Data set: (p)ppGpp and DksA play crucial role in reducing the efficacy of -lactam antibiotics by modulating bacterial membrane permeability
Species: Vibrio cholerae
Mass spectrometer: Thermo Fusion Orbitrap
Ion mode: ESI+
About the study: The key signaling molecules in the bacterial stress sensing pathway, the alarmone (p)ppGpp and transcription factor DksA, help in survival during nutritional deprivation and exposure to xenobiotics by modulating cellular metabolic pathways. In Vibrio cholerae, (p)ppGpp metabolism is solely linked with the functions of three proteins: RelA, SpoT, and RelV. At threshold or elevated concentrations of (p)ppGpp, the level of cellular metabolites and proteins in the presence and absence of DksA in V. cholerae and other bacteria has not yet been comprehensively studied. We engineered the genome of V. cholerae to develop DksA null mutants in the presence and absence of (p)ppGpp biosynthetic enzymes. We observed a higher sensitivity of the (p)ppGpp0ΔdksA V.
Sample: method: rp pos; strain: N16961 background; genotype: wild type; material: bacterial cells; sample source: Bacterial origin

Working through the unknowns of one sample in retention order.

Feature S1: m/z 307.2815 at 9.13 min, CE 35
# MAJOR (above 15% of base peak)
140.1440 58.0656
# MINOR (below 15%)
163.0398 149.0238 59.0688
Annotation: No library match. No confident formula. By mass alone: 58.0656 C3H8N+. The spectrum may be mixed.

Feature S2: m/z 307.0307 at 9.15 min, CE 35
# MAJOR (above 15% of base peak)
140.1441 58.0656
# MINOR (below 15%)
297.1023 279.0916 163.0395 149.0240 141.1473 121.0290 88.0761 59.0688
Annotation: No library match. Formula candidates: C14H12ClN2O2S+ (45% of fragment height). By mass alone: 58.0656 C3H8N+. The spectrum may be mixed.

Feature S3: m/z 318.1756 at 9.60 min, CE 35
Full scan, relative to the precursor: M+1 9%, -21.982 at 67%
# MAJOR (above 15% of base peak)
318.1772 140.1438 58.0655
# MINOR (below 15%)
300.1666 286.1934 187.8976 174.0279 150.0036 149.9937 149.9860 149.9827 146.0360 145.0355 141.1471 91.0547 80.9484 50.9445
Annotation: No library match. No confident formula. Precursor loses H2O to 300.1666. By mass alone: 140.1438 C9H18N+, 91.0547 C7H7+, 58.0655 C3H8N+.

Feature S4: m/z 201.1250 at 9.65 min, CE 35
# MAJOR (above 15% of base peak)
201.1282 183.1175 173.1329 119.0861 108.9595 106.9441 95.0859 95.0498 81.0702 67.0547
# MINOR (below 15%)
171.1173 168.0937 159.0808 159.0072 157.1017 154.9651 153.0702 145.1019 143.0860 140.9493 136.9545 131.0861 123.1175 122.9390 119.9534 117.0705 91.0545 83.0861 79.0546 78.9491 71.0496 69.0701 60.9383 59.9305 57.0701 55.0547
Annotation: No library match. No confident formula. By mass alone: 157.1017 C12H13+, 145.1019 C11H13+, 143.0860 C11H11+, 131.0861 C10H11+, 123.1175 C9H15+, 119.0861 C9H11+, 95.0859 C7H11+, 95.0498 C6H7O+, 91.0545 C7H7+, 83.0861 C6H11+, 81.0702 C6H9+, 79.0546 C6H7+, 71.0496 C4H7O+, 69.0701 C5H9+, 67.0547 C5H7+, 57.0701 C4H9+, 55.0547 C4H7+. The spectrum may be mixed.

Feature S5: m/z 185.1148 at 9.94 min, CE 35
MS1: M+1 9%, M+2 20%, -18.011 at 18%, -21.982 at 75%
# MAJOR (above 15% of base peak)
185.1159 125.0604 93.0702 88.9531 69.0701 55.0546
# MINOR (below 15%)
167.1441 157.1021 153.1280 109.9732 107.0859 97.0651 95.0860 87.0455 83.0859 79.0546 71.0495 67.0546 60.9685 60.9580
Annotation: Best ion formula, uncertain: C8H18NaO3+.

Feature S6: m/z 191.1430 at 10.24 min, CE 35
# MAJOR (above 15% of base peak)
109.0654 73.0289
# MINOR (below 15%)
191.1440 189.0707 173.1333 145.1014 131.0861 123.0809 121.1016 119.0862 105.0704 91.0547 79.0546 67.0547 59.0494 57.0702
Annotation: Ion formula C13H19O+; adduct and structure open. Much of the strong signal is not assigned to this ion. The spectrum may be mixed.

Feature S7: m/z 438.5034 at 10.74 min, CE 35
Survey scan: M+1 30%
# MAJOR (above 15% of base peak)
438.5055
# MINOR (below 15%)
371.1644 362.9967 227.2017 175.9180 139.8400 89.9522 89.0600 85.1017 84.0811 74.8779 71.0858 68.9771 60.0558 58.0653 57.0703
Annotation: Best ion formula, uncertain: C30H64N+.

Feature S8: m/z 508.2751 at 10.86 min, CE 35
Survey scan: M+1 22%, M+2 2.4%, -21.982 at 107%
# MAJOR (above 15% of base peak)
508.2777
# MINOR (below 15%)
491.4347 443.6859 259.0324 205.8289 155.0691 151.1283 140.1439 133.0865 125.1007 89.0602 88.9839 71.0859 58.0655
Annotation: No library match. No confident formula. By mass alone: 140.1439 C9H18N+, 133.0865 C6H13O3+, 89.0602 C4H9O2+, 71.0859 C5H11+, 58.0655 C3H8N+.

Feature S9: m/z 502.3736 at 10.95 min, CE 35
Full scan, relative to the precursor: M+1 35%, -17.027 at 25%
# MAJOR (above 15% of base peak)
485.3492 [C27H49O7+ (loss of NH3)] 359.2082 [C18H31O7+] 291.2337 165.0917 [C10H13O2+] 133.1016 [C10H13+] 133.0865 121.0656 [C8H9O+] 89.0602 85.1016 [C6H13+] 71.0858 [C5H11+] 57.0702 [C4H9+]
# MINOR (below 15%)
459.2507 313.2758 [C19H37O3+] 247.2064 [C17H27O+] 177.9512 172.9310 77.9340
Annotation: Tentatively CCCCCCCCCc1ccc(OCCOCCOCCOCCOCCOCCO)cc1 or a related isomer (C27H48O7, [M+NH4]+).
Chance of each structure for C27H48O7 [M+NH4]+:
CCCCCCC(C)(C)c1ccc(OCCOCCOCCOCCOCCOCCO)cc1 (0.21)
CCCCCCCCCc1ccc(OCCOCCOCCOCCOCCOCCO)cc1 (0.14)
other (0.65)

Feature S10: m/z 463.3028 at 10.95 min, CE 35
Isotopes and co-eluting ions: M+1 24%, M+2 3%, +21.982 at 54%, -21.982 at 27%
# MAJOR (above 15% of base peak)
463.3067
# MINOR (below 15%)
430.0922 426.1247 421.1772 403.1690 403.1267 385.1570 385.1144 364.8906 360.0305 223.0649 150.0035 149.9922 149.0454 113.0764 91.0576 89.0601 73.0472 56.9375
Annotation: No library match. No confident formula. By mass alone: 149.0454 C5H9O5+, 89.0601 C4H9O2+.

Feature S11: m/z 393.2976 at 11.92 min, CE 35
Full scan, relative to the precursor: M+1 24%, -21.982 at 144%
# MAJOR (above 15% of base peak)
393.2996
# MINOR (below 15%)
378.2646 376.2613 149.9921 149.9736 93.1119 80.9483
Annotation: Ion formula C22H42NaO4+; adduct and structure open. This ion alone may not settle the call.
